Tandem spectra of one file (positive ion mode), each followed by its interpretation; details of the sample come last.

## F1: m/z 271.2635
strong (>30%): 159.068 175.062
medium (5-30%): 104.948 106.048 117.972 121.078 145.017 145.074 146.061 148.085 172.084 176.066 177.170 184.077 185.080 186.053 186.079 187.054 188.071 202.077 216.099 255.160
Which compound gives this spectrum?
Ion formula probably C17H35O2+. Much of the strong signal is not assigned to this ion. tR 559 s.

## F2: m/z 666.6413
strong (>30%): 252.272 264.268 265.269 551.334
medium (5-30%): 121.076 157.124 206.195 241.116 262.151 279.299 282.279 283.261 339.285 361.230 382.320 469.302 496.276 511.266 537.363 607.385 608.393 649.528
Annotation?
Likely the lipid Cer 42:1;O3 (C42H83NO4, [M+H]+). Much of the strong signal is not assigned to this ion. tR 621 s.

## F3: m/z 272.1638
strong (>30%): 146.061 [C9H8NO+] 147.069 159.072 175.064 186.054 [C11H8NO2+]
medium (5-30%): 91.057 120.045 [C7H6NO+] 130.062 133.058 148.085 149.076 170.056 172.075 [C11H10NO+] 174.055 [C10H8NO2+] 176.065 184.078 188.070 [C11H10NO2+] 200.067 201.083 229.109 230.118 [C14H16NO2+] 270.185
Annotation?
Likely formula C17H21NO2 ([M+H]+, ion C17H22NO2+). tR 611 s.

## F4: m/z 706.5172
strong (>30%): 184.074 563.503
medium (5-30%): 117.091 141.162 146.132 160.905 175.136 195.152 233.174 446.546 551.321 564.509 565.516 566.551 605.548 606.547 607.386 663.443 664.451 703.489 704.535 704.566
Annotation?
Formula candidates: C41H73NO6P+, score 0.28. tR 565 s.

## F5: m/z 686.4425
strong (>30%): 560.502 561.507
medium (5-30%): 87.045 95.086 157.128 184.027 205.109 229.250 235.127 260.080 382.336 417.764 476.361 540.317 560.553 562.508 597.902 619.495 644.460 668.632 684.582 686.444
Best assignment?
By mass alone: 95.086 C7H11+, 87.045 C4H7O2+. tR 754 s.

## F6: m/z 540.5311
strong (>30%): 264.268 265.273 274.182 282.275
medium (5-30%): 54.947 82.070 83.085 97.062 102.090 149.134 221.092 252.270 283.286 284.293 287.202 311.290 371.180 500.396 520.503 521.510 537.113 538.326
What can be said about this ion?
By mass alone: 149.134 C11H17+, 83.085 C6H11+. tR 723 s.

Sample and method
Study organism: Homo sapiens
Acquired on: maXis
Preparation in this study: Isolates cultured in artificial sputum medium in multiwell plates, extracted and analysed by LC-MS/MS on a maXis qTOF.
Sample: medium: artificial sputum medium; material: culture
Study: CF Strains ASM Media
